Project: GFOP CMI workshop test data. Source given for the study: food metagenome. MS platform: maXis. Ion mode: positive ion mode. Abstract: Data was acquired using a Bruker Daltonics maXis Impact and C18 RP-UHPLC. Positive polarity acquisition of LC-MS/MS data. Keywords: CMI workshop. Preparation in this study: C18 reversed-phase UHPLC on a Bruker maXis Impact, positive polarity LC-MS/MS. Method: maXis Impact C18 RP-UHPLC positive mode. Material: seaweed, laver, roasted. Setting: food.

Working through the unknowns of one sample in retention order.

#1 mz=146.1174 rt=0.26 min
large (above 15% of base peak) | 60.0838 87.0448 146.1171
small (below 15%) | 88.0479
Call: [M]+ of C7H16NO2, probably Acetylcholine, CC(=O)OCC[N+](C)(C)C. Likely class: Organonitrogen compounds. (p = 0.71).
Structure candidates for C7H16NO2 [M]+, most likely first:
  Acetylcholine, CC(=O)OCC[N+](C)(C)C: 0.71
  Deoxycarnitine, C[N+](C)(C)CCCC(=O)O: 0.05
  something else: 0.24
Peak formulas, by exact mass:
  87.0448 = C4H7O2+ from *CCOC(C)=O
  146.1171 = precursor

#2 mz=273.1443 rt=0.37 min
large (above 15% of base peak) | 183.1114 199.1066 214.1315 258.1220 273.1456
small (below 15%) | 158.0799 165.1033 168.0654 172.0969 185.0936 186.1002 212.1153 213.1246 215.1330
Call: By mass alone: 172.0969 C8H14NO3+, 168.0654 C8H10NO3+. Formula candidates: C12H21N2O5+, score 0.12.

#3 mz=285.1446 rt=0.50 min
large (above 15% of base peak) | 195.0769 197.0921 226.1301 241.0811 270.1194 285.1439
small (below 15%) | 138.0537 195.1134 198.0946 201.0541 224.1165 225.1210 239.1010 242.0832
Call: Formula candidates: C13H21N2O5+, score 0.81. If right, neutral C13H20N2O5, [M+H]+. If C13H21N2O5+: assigned ions: 241.0811 C10H13N2O5+, 197.0921 C9H13N2O3+, 195.1134 C10H15N2O2+, 195.0769 C9H11N2O3+. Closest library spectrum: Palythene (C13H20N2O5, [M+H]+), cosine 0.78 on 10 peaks; too weak to name it.

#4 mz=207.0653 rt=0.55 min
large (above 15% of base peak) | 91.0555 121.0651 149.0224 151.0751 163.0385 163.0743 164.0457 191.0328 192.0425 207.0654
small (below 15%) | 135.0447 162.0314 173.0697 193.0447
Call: Tentative composition C11H11O4+. May be an in-source fragment. (p = 0.52).
Peak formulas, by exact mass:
  121.0651 = C8H9O+
  135.0447 = C8H7O2+
  149.0224 = C8H5O3+
  151.0751 = C9H11O2+
  162.0314 = C9H6O3+•
  163.0385 = C9H7O3+
  192.0425 = C10H8O4+•
  207.0654 = precursor

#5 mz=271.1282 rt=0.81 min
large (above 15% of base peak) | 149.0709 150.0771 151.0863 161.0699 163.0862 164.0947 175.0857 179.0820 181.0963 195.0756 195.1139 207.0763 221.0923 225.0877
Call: Tentative composition C12H19N2O5+. (p = 0.62).
Peak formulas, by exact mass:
  149.0709 = C8H9N2O+
  151.0863 = C8H11N2O+
  163.0862 = C9H11N2O+
  164.0947 = C9H12N2O+•
  175.0857 = C10H11N2O+
  179.0820 = C9H11N2O2+
  181.0963 = C9H13N2O2+
  195.0756 = C9H11N2O3+
  207.0763 = C10H11N2O3+
  221.0923 = C11H13N2O3+
  225.0877 = C10H13N2O4+

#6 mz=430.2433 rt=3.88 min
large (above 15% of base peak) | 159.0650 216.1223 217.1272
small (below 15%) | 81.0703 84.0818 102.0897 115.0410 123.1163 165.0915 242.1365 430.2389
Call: [M+H]+ of C21H35NO8, probably COC(=O)CCC(=O)OCCN1C(C)(C)CC(OC(=O)CCC(=O)OC)CC1(C)C. Likely class: Carboxylic acids and derivatives. (p = 0.78).
Structure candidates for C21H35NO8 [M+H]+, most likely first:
  COC(=O)CCC(=O)OCCN1C(C)(C)CC(OC(=O)CCC(=O)OC)CC1(C)C: 0.78
  something else: 0.22
Peak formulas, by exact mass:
  81.0703 = C6H9+
  123.1163 = C9H15+
  159.0650 = C7H11O4+ from *CCOC(=O)CCC(=O)OC
  165.0915 = C10H13O2+
  216.1223 = C10H18NO4+
  430.2389 = precursor

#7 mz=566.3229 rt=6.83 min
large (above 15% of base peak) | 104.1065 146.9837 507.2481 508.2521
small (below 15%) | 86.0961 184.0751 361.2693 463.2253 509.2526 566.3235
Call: Likely the lipid LPC 20:4 (C28H50NO7P, [M+Na]+). (p = 0.87).
Peak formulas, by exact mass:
  86.0961 = C5H12N+
  104.1065 = C5H14NO+
  146.9837 = C4H4O4P+
  184.0751 = C12H10NO+
  507.2481 = C25H41NaO7P+
  566.3235 = precursor

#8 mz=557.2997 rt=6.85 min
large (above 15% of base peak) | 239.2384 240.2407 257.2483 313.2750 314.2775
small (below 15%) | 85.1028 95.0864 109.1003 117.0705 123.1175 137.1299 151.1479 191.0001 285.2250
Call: By mass alone: 151.1479 C11H19+, 123.1175 C9H15+, 117.0705 C9H9+.

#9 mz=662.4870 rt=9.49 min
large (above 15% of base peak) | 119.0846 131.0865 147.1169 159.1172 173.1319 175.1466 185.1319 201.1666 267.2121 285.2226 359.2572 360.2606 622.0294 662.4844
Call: By mass alone: 173.1319 C13H17+, 159.1172 C12H15+, 147.1169 C11H15+.

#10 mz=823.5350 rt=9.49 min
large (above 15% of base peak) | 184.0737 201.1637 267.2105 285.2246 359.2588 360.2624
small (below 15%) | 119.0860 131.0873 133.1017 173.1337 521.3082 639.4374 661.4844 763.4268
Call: Neutral losses: C6H10O5 to 661.4844. By mass alone: 133.1017 C10H13+, 119.0860 C9H11+.

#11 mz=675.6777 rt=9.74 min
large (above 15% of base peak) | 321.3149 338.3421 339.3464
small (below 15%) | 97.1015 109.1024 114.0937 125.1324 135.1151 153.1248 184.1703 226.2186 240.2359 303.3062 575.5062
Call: A weak lead: FA 22:1 amide, C22H43NO, [2M+H]+. Another ion of the same compound would help confirm this. (p = 0.73).
Peak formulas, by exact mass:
  97.1015 = C7H13+
  125.1324 = C9H17+
  184.1703 = C11H22NO+
  321.3149 = C22H41O+
  338.3421 = C22H44NO+

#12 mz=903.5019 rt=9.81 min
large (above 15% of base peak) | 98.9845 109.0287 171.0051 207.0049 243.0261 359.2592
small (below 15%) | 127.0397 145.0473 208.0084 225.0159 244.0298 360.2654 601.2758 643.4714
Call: By mass alone: 127.0397 C6H7O3+, 109.0287 C6H5O2+.

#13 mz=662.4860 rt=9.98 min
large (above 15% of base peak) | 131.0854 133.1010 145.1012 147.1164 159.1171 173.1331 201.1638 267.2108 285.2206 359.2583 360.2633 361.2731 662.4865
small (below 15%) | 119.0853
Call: By mass alone: 173.1331 C13H17+, 159.1171 C12H15+, 147.1164 C11H15+, 145.1012 C11H13+, 133.1010 C10H13+, 131.0854 C10H11+, 119.0853 C9H11+. Formula candidates: C35H68NO10+, score 0.19.

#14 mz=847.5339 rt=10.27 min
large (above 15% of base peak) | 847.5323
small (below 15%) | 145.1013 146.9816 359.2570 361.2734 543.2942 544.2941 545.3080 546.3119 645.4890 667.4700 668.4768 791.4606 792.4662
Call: Neutral losses: C6H12O6 to 667.4700. By mass alone: 145.1013 C11H13+.

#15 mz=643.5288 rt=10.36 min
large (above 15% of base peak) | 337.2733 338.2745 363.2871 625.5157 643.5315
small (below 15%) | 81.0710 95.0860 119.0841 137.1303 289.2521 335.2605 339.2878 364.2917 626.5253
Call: C41H71O5+; most likely C41H70O5 as [M+H]+. No structure assigned.

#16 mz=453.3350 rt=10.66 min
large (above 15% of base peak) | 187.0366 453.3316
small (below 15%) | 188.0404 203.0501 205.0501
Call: Tentative composition C28H46NaO3+. (p = 0.58).
Structure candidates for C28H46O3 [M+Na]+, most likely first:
  Cc1c(O)cc2c(c1C=O)OC(C)(CCCC(C)CCCC(C)CCCC(C)C)CC2: 0.11
  Cc1cc(O)c(C=O)c2c1OC(C)(CCCC(C)CCCC(C)CCCC(C)C)CC2: 0.10
  CC(=O)c1c(O)ccc2c1OC(C)(CCCC(C)CCCC(C)CCCC(C)C)CC2: 0.06
  CC(=O)c1cc2c(cc1O)OC(C)(CCCC(C)CCCC(C)CCCC(C)C)CC2: 0.04
  something else: 0.69
Peak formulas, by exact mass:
  187.0366 = C9H8NaO3+
  453.3316 = precursor

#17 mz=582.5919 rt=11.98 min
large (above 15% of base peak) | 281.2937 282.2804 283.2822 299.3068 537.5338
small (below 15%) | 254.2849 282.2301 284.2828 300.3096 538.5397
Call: Likely N-[2-(hexadecanoylamino)ethyl]octadecanamide, CCCCCCCCCCCCCCCCCC(=O)NCCNC(=O)CCCCCCCCCCCCCCC or a close isomer (C36H72N2O2, [M+NH4]+). (p = 0.71).
Structure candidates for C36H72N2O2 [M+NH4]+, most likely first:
  N-[2-(hexadecanoylamino)ethyl]octadecanamide, CCCCCCCCCCCCCCCCCC(=O)NCCNC(=O)CCCCCCCCCCCCCCC: 0.71
  something else: 0.29
Peak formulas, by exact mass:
  254.2849 = C17H36N+
  282.2804 = C18H36NO+
  299.3068 = C18H39N2O+
  537.5338 = C34H69N2O2+
